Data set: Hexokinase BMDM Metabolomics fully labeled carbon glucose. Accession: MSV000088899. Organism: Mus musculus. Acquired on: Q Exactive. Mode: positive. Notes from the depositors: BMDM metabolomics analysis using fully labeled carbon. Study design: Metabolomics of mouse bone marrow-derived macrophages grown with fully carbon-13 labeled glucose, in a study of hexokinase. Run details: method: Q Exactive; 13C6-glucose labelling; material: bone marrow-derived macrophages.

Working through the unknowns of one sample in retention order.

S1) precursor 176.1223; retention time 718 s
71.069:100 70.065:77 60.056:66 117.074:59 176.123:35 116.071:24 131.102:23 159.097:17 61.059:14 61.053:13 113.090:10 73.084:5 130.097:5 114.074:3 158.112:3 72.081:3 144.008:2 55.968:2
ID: Ion formula C6H15N4O2+; adduct and structure open. The selected precursor is its M+1 isotope peak.

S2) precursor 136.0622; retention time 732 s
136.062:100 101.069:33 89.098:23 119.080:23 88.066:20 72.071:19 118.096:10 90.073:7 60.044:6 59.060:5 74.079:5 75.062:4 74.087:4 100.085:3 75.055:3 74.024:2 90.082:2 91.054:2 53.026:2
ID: Ion formula probably C5H6N5+.

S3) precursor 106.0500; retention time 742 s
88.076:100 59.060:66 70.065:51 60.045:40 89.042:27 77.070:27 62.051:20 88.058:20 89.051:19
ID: Ion formula C3H8NO3+; adduct and structure open. Some main peaks are unassigned, so the spectrum may be mixed.

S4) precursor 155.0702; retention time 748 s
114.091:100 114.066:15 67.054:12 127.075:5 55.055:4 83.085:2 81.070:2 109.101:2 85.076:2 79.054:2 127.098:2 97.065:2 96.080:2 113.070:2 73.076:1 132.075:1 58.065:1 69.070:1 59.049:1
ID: Ion formula probably C8H11O3+. This spectrum alone may not be enough to confirm it. Some main peaks are unassigned, so the spectrum may be mixed.

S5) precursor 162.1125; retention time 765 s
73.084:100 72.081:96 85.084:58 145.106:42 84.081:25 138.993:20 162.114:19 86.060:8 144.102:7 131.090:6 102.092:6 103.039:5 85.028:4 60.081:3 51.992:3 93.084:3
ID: Ion formula C7H16NO3+; adduct and structure open. Some main peaks are unassigned, so the spectrum may be mixed.

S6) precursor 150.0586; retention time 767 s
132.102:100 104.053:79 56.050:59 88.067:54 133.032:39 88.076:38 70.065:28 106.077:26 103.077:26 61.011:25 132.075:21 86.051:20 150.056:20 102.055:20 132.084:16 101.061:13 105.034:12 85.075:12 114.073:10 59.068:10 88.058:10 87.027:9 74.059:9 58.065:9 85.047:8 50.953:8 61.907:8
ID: Ion formula C5H12NO2S+; adduct and structure open.

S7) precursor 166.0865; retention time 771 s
120.081:100[C8H10N+ (CH2O2 lost)] 87.044:14[C4H7O2+ (C5H5N lost)] 124.087:12 166.086:7[precursor] 73.065:6[C4H9O+ (C5H3NO lost)] 103.055:5[C8H7+ (CH5NO2 lost)] 59.050:4[C3H7O+ (C6H5NO lost)] 138.103:3 131.009:3 131.049:3
ID: [M+H]+ of C9H11NO2; probably Phenylalanine, NC(Cc1ccccc1)C(=O)O or a near isomer. Likely class: Carboxylic acids and derivatives. Confidence 0.72.
Possible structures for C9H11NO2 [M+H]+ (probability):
  Phenylalanine, NC(Cc1ccccc1)C(=O)O, p=46%
  none of these, p=54%

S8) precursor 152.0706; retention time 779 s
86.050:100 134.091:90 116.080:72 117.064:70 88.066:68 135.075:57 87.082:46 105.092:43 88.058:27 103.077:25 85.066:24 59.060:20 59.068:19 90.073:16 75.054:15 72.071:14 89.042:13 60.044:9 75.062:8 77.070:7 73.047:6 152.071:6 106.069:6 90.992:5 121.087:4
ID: Ion formula probably C8H10NO2+. Some main peaks are unassigned, so the spectrum may be mixed.

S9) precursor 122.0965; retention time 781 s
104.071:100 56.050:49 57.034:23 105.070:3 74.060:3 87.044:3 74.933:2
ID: Ion formula C8H12N+; adduct and structure open.

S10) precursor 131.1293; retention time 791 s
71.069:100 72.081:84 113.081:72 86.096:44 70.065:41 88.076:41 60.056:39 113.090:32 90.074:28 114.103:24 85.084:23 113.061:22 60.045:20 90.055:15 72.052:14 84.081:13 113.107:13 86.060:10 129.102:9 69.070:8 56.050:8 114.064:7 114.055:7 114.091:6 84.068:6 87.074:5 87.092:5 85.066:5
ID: Ion formula C5H15N4+; adduct and structure open.

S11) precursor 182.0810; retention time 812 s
100.112:100 154.086:92[C8H12NO2+ (CO lost)] 83.086:79[C6H11+ (C3HNO3 lost)] 136.076:49[C8H10NO+ (CH2O2 lost)] 182.082:45[precursor] 93.070:23[C7H9+ (C2H3NO3 lost)] 137.060:21[C8H9O2+ (CH3NO lost)] 164.071:16[C9H10NO2+ (H2O lost)] 91.054:15[C7H7+ (C2H5NO3 lost)] 55.055:13[C4H7+ (C5H5NO3 lost)] 116.986:13 81.045:12 123.081:11[C8H11O+ (CHNO2 lost)] 117.059:10 71.033:9
ID: Ion formula C9H12NO3+; adduct and structure open. Confidence 1.00.
Possible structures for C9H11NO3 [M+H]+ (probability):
  Tyrosine, NC(Cc1ccc(O)cc1)C(=O)O, p=16%
  CC12C(=O)N=C(O)C1C1CCC2O1, p=5%
  none of these, p=79%

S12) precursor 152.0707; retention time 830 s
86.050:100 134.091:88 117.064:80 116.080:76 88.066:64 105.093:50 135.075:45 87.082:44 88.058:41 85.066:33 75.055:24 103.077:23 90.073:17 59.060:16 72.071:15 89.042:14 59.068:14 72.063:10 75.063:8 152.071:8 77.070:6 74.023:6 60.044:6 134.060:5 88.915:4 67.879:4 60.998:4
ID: Ion formula probably C8H10NO2+. Some main peaks are unassigned, so the spectrum may be mixed.

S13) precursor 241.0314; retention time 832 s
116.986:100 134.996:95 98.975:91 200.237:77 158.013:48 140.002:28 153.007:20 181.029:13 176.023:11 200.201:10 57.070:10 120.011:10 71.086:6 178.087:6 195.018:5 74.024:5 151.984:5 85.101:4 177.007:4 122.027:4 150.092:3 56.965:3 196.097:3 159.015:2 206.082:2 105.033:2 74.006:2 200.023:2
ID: Ion formula C6H13N2O4S2+; adduct and structure open. Some main peaks are unassigned, so the spectrum may be mixed.

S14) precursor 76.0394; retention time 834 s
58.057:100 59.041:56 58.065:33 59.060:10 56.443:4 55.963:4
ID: Ion formula C2H6NO2+; adduct and structure open. Some main peaks are unassigned, so the spectrum may be mixed.

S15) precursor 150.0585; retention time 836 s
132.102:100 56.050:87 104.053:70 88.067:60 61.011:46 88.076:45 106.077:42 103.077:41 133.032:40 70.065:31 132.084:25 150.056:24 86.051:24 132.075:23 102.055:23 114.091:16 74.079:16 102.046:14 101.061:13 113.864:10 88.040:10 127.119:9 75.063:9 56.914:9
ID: Ion formula C5H12NO2S+; adduct and structure open.

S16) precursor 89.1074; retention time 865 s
72.081:100[C4H10N+ (NH3 lost)] 72.044:34 71.069:6 66.078:5
ID: [M+H]+ of C4H12N2; best candidate, uncertain: Putrescine, NCCCCN. This spectrum alone may not be enough to confirm it. Confidence 0.64.
Possible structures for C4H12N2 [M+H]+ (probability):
  Putrescine, NCCCCN, p=64%
  none of these, p=36%

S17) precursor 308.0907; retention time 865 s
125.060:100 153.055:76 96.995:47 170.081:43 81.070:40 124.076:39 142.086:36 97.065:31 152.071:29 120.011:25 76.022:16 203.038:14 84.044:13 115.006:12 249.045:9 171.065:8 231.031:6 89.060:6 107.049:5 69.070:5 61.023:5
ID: Formula candidates: C10H18N3O6S+ (93% of fragment height). Low-mass fragments fit 171.065 C8H11O4+, 170.081 C8H12NO3+, 153.055 C8H9O3+, 152.071 C8H10NO2+, 142.086 C7H12NO2+, 125.060 C7H9O2+, 124.076 C7H10NO+, 107.049 C7H7O+, 97.065 C6H9O+, 89.060 C4H9O2+, 84.044 C4H6NO+, 81.070 C6H9+, 69.070 C5H9+.

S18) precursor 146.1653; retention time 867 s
72.081:100[C4H10N+ (C3H10N2 lost)] 112.112:30 129.139:11[C7H17N2+ (NH3 lost)] 86.060:10 100.076:9 128.100:9 128.071:9 81.033:8 111.044:7 146.166:6[precursor] 110.060:6 58.065:6[C3H8N+ (C4H12N2 lost)] 82.065:6 84.081:6 75.092:6[C3H11N2+ (C4H9N lost)] 83.049:5 122.969:4 123.964:3 87.054:3 84.044:3 129.054:3 128.080:3 101.085:3 98.060:3 129.065:3 56.050:2 80.049:2 64.927:2
ID: [M+H]+ of C7H19N3; probably spermidine, NCCCCNCCCN or a near isomer. Likely class: Organonitrogen compounds. Confidence 0.90.
Possible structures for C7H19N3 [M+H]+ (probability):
  spermidine, NCCCCNCCCN, p=45%
  none of these, p=55%

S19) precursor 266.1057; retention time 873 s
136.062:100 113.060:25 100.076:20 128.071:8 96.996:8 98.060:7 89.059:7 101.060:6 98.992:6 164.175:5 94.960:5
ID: Low-mass fragments fit 136.062 C5H6N5+, 128.071 C6H10NO2+, 113.060 C6H9O2+, 101.060 C5H9O2+, 100.076 C5H10NO+, 98.060 C5H8NO+, 89.059 C4H9O2+.
